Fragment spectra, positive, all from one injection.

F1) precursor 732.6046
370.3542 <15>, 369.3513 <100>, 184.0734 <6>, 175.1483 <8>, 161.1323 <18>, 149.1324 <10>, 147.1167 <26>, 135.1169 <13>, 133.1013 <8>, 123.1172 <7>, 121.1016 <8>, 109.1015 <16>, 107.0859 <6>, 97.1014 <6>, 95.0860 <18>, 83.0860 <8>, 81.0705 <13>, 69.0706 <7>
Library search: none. Formula: undetermined. Small ions: 135.1169 C10H15+, 133.1013 C10H13+, 123.1172 C9H15+, 121.1016 C9H13+, 109.1015 C8H13+, 107.0859 C8H11+, 97.1014 C7H13+, 95.0860 C7H11+, 83.0860 C6H11+, 81.0705 C6H9+. Observed at 18.0 min.

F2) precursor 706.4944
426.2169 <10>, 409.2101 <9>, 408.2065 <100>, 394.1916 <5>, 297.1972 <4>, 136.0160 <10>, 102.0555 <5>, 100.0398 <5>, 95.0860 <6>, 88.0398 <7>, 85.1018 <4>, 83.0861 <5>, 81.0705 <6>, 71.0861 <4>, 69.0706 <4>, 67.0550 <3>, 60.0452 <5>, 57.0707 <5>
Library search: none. Formula: undetermined. Small ions: 95.0860 C7H11+, 88.0398 C3H6NO2+, 81.0705 C6H9+. Observed at 16.8 min.

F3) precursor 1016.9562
771.7180 <25>, 745.7063 <100>, 743.6868 <41>, 731.6840 <20>, 717.6741 <74>, 603.5322 <27>, 549.4871 <23>, 521.4541 <19>, 135.1170 <19> = C10H15+, 123.1171 <20> = C9H15+, 121.1010 <32> = C9H13+, 109.1012 <43> = C8H13+, 97.1016 <37> = C7H13+, 95.0860 <79> = C7H11+, 85.1016 <25> = C6H13+, 83.0860 <50> = C6H11+, 81.0704 <62> = C6H9+, 71.0861 <28> = C5H11+
The ion is C65H126NO6+. Observed at 20.2 min.

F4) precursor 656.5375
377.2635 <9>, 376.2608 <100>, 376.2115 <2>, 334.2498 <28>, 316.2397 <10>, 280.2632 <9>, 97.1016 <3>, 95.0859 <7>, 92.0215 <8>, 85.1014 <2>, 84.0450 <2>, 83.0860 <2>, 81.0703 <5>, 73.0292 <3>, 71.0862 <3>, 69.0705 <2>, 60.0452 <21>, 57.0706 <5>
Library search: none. Formula: undetermined. Small ions: 95.0859 C7H11+, 81.0703 C6H9+, 57.0706 C4H9+. Observed at 16.3 min.

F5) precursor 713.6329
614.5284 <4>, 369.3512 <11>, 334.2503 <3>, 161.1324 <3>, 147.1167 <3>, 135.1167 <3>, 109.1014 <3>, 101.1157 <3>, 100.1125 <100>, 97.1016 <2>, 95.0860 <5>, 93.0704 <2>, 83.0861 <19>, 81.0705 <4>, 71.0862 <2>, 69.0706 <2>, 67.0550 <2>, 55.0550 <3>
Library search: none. Formula: undetermined. Small ions: 100.1125 C6H14N+, 95.0860 C7H11+, 83.0861 C6H11+. Observed at 16.3 min.

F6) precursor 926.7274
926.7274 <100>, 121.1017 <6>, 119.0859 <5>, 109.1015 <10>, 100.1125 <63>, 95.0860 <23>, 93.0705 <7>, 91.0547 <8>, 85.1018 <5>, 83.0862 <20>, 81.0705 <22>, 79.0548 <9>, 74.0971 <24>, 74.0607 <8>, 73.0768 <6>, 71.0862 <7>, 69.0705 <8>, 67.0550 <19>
The ion is C59H98NaO6+. What was isolated is the M+1 isotope of that ion. Observed at 18.0 min.

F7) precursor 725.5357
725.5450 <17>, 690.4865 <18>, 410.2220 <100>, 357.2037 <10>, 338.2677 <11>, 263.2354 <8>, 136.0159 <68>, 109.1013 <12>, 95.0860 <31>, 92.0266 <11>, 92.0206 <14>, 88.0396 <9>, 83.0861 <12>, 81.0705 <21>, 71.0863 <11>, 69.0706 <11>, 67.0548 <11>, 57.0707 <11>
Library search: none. Formula: undetermined. Small ions: 109.1013 C8H13+, 95.0860 C7H11+, 88.0396 C3H6NO2+, 83.0861 C6H11+, 81.0705 C6H9+, 71.0863 C5H11+, 69.0706 C5H9+, 67.0548 C5H7+. Observed at 16.2 min.

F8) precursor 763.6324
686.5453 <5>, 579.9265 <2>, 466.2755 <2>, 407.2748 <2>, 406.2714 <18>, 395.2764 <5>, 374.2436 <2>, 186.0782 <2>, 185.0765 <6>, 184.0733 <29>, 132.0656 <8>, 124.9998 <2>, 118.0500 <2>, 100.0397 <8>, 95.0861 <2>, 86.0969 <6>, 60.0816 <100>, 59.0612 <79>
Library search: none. Formula: undetermined. Small ions: 132.0656 C5H10NO3+, 100.0397 C4H6NO2+, 86.0969 C5H12N+. Observed at 16.5 min.

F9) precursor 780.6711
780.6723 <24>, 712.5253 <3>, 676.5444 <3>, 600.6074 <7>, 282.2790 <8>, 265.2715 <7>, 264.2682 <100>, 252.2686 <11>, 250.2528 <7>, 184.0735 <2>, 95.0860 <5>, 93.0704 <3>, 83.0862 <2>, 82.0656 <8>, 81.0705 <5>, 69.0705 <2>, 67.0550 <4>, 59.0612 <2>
Tentative composition C47H90NO7+. Observed at 16.3 min.

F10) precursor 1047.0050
1047.0031 <7> = precursor, 787.7469 <9>, 775.7505 <9>, 774.7380 <25>, 773.7371 <100>, 759.7221 <8>, 747.7184 <7>, 745.7012 <9>, 551.5038 <55>, 523.4730 <7>, 123.1167 <17> = C9H15+, 111.1169 <7> = C8H15+, 109.1014 <26> = C8H13+, 97.1016 <29> = C7H13+, 95.0860 <56> = C7H11+, 85.1017 <24> = C6H13+, 83.0862 <35> = C6H11+, 81.0704 <33> = C6H9+
The ion is C67H132NO6+. Likely class: Glycerolipids. Observed at 20.7 min.

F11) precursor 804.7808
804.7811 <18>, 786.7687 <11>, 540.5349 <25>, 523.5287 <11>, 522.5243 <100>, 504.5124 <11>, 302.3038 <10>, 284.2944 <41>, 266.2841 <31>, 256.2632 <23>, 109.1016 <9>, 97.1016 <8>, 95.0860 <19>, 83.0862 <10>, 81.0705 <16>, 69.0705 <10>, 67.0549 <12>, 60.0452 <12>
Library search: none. Formula: undetermined. Small ions: 109.1016 C8H13+, 97.1016 C7H13+, 95.0860 C7H11+, 83.0862 C6H11+, 81.0705 C6H9+, 69.0705 C5H9+, 67.0549 C5H7+. Observed at 18.0 min.

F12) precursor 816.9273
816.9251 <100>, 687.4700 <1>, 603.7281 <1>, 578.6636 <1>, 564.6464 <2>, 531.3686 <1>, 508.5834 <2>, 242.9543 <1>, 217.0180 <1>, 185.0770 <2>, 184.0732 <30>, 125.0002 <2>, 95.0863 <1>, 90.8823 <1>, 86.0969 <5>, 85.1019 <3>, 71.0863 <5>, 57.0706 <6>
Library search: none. Formula: undetermined. Small ions: 86.0969 C5H12N+, 85.1019 C6H13+. Observed at 19.6 min.

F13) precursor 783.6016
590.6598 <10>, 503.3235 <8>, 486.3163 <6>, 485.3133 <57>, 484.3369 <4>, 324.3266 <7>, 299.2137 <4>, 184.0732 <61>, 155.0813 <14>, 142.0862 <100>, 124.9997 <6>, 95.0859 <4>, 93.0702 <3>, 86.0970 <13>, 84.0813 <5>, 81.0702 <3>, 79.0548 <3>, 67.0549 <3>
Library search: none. Formula: undetermined. Small ions: 142.0862 C7H12NO2+, 86.0970 C5H12N+. Observed at 16.7 min.

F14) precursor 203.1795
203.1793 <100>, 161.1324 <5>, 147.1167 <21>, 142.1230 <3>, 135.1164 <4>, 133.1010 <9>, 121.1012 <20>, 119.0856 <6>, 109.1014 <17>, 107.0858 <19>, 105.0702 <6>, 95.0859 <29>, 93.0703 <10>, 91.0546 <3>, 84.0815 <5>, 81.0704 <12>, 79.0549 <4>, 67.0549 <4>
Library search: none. Formula: undetermined. Precursor loses C3H6 to 161.1324, C4H8 to 147.1167, C5H8 to 135.1164. Small ions: 121.1012 C9H13+, 119.0856 C9H11+, 109.1014 C8H13+, 107.0858 C8H11+, 105.0702 C8H9+, 95.0859 C7H11+, 93.0703 C7H9+, 91.0546 C7H7+, 81.0704 C6H9+, 79.0549 C6H7+, 67.0549 C5H7+. Observed at 19.0 min.

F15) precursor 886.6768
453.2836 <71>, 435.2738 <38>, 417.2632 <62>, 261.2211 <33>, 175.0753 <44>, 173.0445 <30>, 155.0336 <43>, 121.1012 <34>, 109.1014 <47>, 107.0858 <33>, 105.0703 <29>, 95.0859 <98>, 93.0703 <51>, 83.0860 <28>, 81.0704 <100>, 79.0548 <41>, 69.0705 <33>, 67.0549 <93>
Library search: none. Formula: undetermined. Small ions: 121.1012 C9H13+, 109.1014 C8H13+, 107.0858 C8H11+, 105.0703 C8H9+, 95.0859 C7H11+, 93.0703 C7H9+, 83.0860 C6H11+, 81.0704 C6H9+, 79.0548 C6H7+, 69.0705 C5H9+, 67.0549 C5H7+. Observed at 16.5 min.

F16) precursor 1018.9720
773.7395 <47> = C51H97O4+, 759.7175 <22>, 746.7101 <9>, 745.7055 <100>, 719.6877 <26>, 605.5503 <18> = C39H73O4+, 551.5007 <27>, 523.4722 <51>, 123.1168 <17> = C9H15+, 111.1169 <20> = C8H15+, 109.1016 <46> = C8H13+, 97.1017 <32> = C7H13+, 95.0860 <81> = C7H11+, 92.0216 <34>, 85.1017 <32> = C6H13+, 83.0860 <52> = C6H11+, 81.0705 <55> = C6H9+, 71.0863 <44> = C5H11+
The ion is C65H128NO6+. Likely class: Glycerolipids. Observed at 20.4 min.

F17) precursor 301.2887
301.2888 <100> = precursor, 189.1639 <22> = C14H21+, 175.1488 <7> = C13H19+, 161.1325 <7> = C12H17+, 149.1324 <21> = C11H17+, 147.1170 <34> = C11H15+, 135.1166 <7> = C10H15+, 123.1168 <7> = C9H15+, 121.1014 <19> = C9H13+, 109.1015 <19> = C8H13+, 107.0858 <9> = C8H11+, 106.0654 <53>, 95.0859 <33> = C7H11+, 92.0249 <11>, 92.0189 <16>, 81.0704 <22> = C6H9+, 71.0862 <7> = C5H11+, 57.0707 <7> = C4H9+
The ion is C22H37+. Observed at 19.5 min.

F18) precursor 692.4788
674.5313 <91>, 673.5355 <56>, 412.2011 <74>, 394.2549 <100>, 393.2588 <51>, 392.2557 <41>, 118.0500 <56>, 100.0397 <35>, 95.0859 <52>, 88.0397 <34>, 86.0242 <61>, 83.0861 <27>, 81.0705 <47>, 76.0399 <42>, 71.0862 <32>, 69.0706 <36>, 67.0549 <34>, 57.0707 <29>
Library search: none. Formula: undetermined. Small ions: 118.0500 C4H8NO3+, 100.0397 C4H6NO2+, 95.0859 C7H11+, 88.0397 C3H6NO2+, 86.0242 C3H4NO2+, 83.0861 C6H11+, 81.0705 C6H9+, 76.0399 C2H6NO2+, 71.0862 C5H11+, 69.0706 C5H9+, 67.0549 C5H7+. Observed at 16.3 min.

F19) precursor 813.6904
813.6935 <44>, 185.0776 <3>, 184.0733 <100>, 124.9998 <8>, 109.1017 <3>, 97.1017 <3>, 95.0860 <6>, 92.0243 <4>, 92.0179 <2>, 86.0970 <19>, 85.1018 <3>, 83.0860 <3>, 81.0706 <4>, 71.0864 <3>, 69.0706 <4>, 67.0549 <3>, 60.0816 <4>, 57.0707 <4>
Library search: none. Formula: undetermined. Small ions: 95.0860 C7H11+, 86.0970 C5H12N+. Observed at 18.4 min.

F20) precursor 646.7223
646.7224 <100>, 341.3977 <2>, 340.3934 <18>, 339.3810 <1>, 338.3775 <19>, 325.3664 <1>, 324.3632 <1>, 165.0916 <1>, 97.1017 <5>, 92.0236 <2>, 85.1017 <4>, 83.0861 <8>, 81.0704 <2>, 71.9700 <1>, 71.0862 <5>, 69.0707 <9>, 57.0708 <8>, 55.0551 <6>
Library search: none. Formula: undetermined. Small ions: 97.1017 C7H13+, 85.1017 C6H13+, 83.0861 C6H11+, 81.0704 C6H9+, 71.0862 C5H11+. Observed at 18.2 min.

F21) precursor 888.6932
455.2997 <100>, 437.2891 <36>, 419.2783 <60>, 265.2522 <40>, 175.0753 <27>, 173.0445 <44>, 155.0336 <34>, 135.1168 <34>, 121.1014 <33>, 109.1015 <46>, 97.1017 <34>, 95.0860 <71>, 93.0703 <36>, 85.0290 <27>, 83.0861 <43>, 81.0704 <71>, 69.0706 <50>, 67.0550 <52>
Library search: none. Formula: undetermined. Small ions: 135.1168 C10H15+, 121.1014 C9H13+, 109.1015 C8H13+, 97.1017 C7H13+, 95.0860 C7H11+, 93.0703 C7H9+, 85.0290 C4H5O2+, 83.0861 C6H11+, 81.0704 C6H9+, 69.0706 C5H9+. Observed at 16.9 min.

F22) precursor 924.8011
626.5192 <35>, 625.5165 <26>, 578.5108 <23>, 577.5117 <42>, 121.1012 <30> = C9H13+, 109.1014 <44> = C8H13+, 107.0858 <28> = C8H11+, 105.0701 <24> = C8H9+, 95.0859 <83> = C7H11+, 93.0703 <59> = C7H9+, 92.0193 <22>, 91.0547 <36> = C7H7+, 83.0861 <28> = C6H11+, 82.0738 <22>, 81.0705 <100> = C6H9+, 79.0548 <46> = C6H7+, 69.0706 <40> = C5H9+, 67.0550 <98> = C5H7+
Tentative composition C59H106NO6+. Observed at 18.0 min.

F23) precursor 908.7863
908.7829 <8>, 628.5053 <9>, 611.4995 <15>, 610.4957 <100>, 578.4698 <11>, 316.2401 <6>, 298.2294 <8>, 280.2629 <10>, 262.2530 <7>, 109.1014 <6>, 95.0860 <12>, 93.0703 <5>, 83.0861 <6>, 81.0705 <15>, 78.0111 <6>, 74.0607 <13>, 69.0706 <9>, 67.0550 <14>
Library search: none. Formula: undetermined. Small ions: 109.1014 C8H13+, 95.0860 C7H11+, 83.0861 C6H11+, 81.0705 C6H9+, 74.0607 C3H8NO+, 69.0706 C5H9+. Observed at 17.9 min.

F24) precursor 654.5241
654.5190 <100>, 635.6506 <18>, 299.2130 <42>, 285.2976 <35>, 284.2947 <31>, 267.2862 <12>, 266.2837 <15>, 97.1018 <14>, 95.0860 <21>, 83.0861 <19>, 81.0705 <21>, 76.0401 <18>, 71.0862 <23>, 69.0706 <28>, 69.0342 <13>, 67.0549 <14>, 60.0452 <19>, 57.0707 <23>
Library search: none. Formula: undetermined. Small ions: 97.1018 C7H13+, 95.0860 C7H11+, 83.0861 C6H11+, 81.0705 C6H9+, 76.0401 C2H6NO2+, 71.0862 C5H11+, 69.0706 C5H9+, 67.0549 C5H7+. Observed at 17.4 min.

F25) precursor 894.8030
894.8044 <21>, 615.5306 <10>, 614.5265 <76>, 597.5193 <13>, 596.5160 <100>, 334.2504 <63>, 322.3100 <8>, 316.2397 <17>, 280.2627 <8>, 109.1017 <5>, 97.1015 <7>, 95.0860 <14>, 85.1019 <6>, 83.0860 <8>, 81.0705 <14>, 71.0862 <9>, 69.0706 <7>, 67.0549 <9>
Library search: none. Formula: undetermined. Small ions: 109.1017 C8H13+, 97.1015 C7H13+, 95.0860 C7H11+, 85.1019 C6H13+, 83.0860 C6H11+, 81.0705 C6H9+, 71.0862 C5H11+, 69.0706 C5H9+, 67.0549 C5H7+. Observed at 19.0 min.

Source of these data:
Source: Homo sapiens
Acquired on: Q-Exactive MS
Study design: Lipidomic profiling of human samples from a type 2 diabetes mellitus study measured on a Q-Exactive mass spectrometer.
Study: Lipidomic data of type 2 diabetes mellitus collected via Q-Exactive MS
Tags: metabolomics
Repository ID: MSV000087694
